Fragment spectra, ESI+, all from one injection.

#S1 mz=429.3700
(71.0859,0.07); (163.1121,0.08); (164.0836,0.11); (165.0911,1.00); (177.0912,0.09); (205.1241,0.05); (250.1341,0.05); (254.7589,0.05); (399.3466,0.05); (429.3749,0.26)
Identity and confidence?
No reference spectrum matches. Formula candidates: C27H50NaO2+ (score 0.09, explains 61%). Fragments with one fitting formula: 165.0911 C10H13O2+, 163.1121 C11H15O+, 71.0859 C5H11+. Eluted at 10.0 min.

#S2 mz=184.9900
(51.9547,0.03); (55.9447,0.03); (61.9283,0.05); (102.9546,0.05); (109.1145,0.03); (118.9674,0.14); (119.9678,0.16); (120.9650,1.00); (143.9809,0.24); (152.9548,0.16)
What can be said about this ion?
Likely inorganic or metal-containing ion. (p = 0.80). Eluted at 10.0 min.

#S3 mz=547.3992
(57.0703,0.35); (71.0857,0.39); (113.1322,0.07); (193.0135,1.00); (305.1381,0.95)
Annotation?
C33H55O6+; most likely C33H54O6 as [M+H]+. No structure assigned. Likely class: Benzene and substituted derivatives. (p = 1.00). Eluted at 10.1 min.
Peak assignments: 57.0703 = C4H9+; 71.0857 = C5H11+; 113.1322 = C8H17+; 193.0135 = C9H5O5+; 305.1381 = C17H21O5+
Structure candidates for C33H54O6 [M+H]+, most likely first: Tris(2-ethylhexyl)trimellitate, CCCCC(CC)COC(=O)c1ccc(C(=O)OCC(CC)CCCC)c(C(=O)OCC(CC)CCCC)c1 0.30; tris(6-methylheptyl) benzene-1,2,4-tricarboxylate, CC(C)CCCCCOC(=O)c1ccc(C(=O)OCCCCCC(C)C)c(C(=O)OCCCCCC(C)C)c1 0.12; trioctyl benzene-1,2,4-tricarboxylate, CCCCCCCCOC(=O)c1ccc(C(=O)OCCCCCCCC)c(C(=O)OCCCCCCCC)c1 0.11; tris(2-ethylhexyl) benzene-1,2,3-tricarboxylate, CCCCC(CC)COC(=O)c1cccc(C(=O)OCC(CC)CCCC)c1C(=O)OCC(CC)CCCC 0.04; tris(6-methylheptyl) benzene-1,2,3-tricarboxylate, CC(C)CCCCCOC(=O)c1cccc(C(=O)OCCCCCC(C)C)c1C(=O)OCCCCCC(C)C 0.04; other 0.39

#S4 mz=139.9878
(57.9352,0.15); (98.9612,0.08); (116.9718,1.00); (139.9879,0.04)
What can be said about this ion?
Likely inorganic or metal-containing ion. (p = 0.80). Eluted at 10.2 min.

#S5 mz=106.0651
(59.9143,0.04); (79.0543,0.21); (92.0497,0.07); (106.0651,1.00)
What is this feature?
C7H8N+; most likely C7H7N as [M+H]+. No structure assigned. (p = 0.87). Eluted at 10.2 min.
Peak assignments: 79.0543 = C6H7+; 92.0497 = C6H6N+; 106.0651 = C7H8N+ precursor
Structure candidates for C7H7N [M+H]+, most likely first: 5-isocyano-1-methylcyclopenta-1,3-diene, [C-]#[N+]C1C=CC=C1C 0.07; 3-methylidene-1-azacyclohepta-4,5,7-triene, C=C1C=C=CC=NC1 0.03; other 0.90

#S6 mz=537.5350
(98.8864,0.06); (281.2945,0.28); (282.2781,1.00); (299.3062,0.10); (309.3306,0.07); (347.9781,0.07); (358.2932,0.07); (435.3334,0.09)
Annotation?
The ion is C34H69N2O2+. Eluted at 10.2 min.

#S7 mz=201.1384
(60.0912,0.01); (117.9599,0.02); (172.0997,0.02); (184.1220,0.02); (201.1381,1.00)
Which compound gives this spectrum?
Ion formula probably C13H17N2+. A better scan would help confirm this. Eluted at 10.3 min.

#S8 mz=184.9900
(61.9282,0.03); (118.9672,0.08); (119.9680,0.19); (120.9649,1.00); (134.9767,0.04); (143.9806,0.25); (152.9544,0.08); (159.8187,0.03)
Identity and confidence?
Likely inorganic or metal-containing ion. (p = 0.80). Eluted at 10.4 min.

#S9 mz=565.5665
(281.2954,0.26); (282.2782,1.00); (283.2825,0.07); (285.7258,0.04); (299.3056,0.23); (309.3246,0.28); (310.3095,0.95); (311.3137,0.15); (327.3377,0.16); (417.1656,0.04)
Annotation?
The ion is C36H73N2O2+. Likely class: Fatty Acyls. (p = 1.00). Eluted at 10.4 min.
Peak assignments: 281.2954 = C18H37N2+; 299.3056 = C18H39N2O+; 310.3095 = C20H40NO+; 327.3377 = C20H43N2O+

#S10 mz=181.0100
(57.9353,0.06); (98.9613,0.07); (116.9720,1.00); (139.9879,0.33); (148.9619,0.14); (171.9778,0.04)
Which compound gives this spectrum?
Likely inorganic or metal-containing ion. (p = 0.80). Eluted at 10.5 min.

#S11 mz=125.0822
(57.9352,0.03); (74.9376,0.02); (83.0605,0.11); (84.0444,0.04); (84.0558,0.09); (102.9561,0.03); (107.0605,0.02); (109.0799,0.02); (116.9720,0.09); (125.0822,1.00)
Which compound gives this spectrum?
Ion formula probably C5H9N4+. Eluted at 10.7 min.

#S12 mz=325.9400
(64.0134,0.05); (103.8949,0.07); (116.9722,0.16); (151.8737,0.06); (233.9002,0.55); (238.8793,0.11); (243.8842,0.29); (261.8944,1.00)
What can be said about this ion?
Likely inorganic or metal-containing ion. (p = 0.80). Eluted at 10.7 min.

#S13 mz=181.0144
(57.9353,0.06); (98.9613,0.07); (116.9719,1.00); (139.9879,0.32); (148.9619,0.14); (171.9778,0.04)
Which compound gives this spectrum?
Likely inorganic or metal-containing ion. (p = 0.80). Eluted at 10.7 min.

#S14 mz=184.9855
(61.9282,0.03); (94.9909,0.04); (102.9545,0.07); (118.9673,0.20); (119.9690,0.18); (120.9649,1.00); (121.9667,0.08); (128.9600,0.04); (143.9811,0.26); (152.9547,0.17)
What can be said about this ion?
Likely inorganic or metal-containing ion. (p = 0.80). Eluted at 10.7 min.

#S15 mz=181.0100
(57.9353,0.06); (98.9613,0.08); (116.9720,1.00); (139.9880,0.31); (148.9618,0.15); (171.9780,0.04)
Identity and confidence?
Likely inorganic or metal-containing ion. (p = 0.80). Eluted at 10.9 min.

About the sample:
Sample origin: Rattus
Mass spectrometer: Q Exactive
Preparation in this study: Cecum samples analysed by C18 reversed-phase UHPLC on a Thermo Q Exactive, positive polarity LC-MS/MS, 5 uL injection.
Material: cecum
Method: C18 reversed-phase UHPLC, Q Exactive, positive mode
Data set: SEED - Rat Cecum
